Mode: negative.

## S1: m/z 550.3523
490.3295 100 C25H49NO6P- (C2H4O2 lost)
78.9580 84 O3P-
301.7982 31
493.5246 28
248.1676 25
143.1086 23
Interpretation: Likely formula C26H52NO6P ([M+HCOO]-, ion C27H53NO8P-). Class: Glycerophospholipids. Elutes at 2.0 min. Collision energy 40.

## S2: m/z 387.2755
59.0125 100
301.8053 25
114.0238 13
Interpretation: Ion formula probably C21H39O6-. A better scan would help confirm this. Elutes at 2.1 min. Collision energy 40.

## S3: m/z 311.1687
311.1686 100 precursor
183.0115 38 C8H7O3S- (C9H20 lost)
301.7883 12
270.4888 7
252.6275 7
305.4527 6
50.4193 6
Interpretation: Likely formula C17H28O3S ([M-H]-, ion C17H27O3S-). A better scan would help confirm this. Elutes at 2.1 min. Collision energy 40.
Chance of each structure for C17H28O3S [M-H]-: 4-undecan-3-ylbenzenesulfonic acid, CCCCCCCCC(CC)c1ccc(S(=O)(=O)O)cc1: 0.25; C11-LAS, CCCCCCC(CCCC)c1ccc(S(=O)(=O)O)cc1: 0.09; 4-undecylbenzenesulfonic acid, CCCCCCCCCCCc1ccc(S(=O)(=O)O)cc1: 0.06; not listed: 0.60

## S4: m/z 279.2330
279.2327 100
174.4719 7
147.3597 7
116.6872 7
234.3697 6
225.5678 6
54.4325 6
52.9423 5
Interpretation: Ion formula probably C18H31O2-. A better scan would help confirm this. Elutes at 2.1 min. Collision energy 40.

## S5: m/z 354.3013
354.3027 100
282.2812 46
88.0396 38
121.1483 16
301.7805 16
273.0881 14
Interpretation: Ion formula probably C21H40NO3-. A better scan would help confirm this. Elutes at 2.1 min. Collision energy 40.

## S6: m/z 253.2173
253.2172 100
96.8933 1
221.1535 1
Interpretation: Ion formula probably C16H29O2-. A better scan would help confirm this. Elutes at 2.1 min. Collision energy 40.

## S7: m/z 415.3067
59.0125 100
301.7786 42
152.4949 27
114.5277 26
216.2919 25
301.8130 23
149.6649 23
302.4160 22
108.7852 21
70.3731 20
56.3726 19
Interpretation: Ion formula probably C23H43O6-. A better scan would help confirm this. Some main peaks are unassigned, so the spectrum may be mixed. Elutes at 2.1 min. Collision energy 40.

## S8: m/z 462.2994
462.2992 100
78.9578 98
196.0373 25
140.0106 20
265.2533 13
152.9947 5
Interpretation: The ion is C23H45NO6P-. Elutes at 2.1 min. Collision energy 40.

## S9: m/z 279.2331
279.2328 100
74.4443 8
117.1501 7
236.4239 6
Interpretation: Ion formula probably C18H31O2-. A better scan would help confirm this. Elutes at 2.1 min. Collision energy 40.

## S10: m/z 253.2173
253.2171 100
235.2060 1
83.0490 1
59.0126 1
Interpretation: Ion formula probably C16H29O2-. A better scan would help confirm this. Elutes at 2.2 min. Collision energy 40.

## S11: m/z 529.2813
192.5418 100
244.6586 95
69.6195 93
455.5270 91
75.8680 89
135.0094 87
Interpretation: Ion formula probably C30H41O8-. A better scan would help confirm this. Some main peaks are unassigned, so the spectrum may be mixed. Elutes at 2.2 min. Collision energy 40.

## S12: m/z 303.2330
303.2328 100 precursor
59.0125 9
259.2428 9 C19H31- (CO2 lost)
205.1953 2 C15H25- (C5H6O2 lost)
83.0492 1 C5H7O-
289.8729 1
231.0946 1
183.7820 1
65.0457 1
Interpretation: Ion formula probably C20H31O2-. Class: Fatty Acyls. A better scan would help confirm this. Elutes at 2.2 min. Collision energy 40.

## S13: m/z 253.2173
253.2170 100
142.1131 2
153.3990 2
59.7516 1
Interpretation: Ion formula probably C16H29O2-. A better scan would help confirm this. Elutes at 2.2 min. Collision energy 40.

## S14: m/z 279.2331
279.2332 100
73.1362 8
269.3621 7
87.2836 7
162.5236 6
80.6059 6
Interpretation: The ion is C18H31O2-. A better scan would help confirm this. Elutes at 2.3 min. Collision energy 40.

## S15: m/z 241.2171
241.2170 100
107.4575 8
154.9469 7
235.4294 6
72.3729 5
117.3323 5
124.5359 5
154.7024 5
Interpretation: Ion formula probably C15H29O2-. A better scan would help confirm this. Elutes at 2.3 min. Collision energy 40.

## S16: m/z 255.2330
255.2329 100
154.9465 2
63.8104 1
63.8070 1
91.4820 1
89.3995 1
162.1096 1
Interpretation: Ion formula probably C16H31O2-. A better scan would help confirm this. Elutes at 2.3 min. Collision energy 40.

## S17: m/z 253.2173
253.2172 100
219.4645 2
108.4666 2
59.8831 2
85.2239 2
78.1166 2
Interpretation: Ion formula probably C16H29O2-. A better scan would help confirm this. Elutes at 2.3 min. Collision energy 40.

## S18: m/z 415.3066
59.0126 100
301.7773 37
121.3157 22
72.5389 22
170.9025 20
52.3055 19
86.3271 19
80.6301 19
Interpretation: Ion formula probably C23H43O6-. A better scan would help confirm this. Some main peaks are unassigned, so the spectrum may be mixed. Elutes at 2.3 min. Collision energy 40.

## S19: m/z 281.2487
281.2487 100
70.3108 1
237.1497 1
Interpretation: Ion formula probably C18H33O2-. A better scan would help confirm this. Elutes at 2.3 min. Collision energy 40.

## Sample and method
Species: Homo sapiens
Acquired on: Thermo Q Exactive HF hybrid Orbitrap
This injection: treatment: mock infection (DMEM only); material: A549 cells; time: 4 days; strain: A549
Data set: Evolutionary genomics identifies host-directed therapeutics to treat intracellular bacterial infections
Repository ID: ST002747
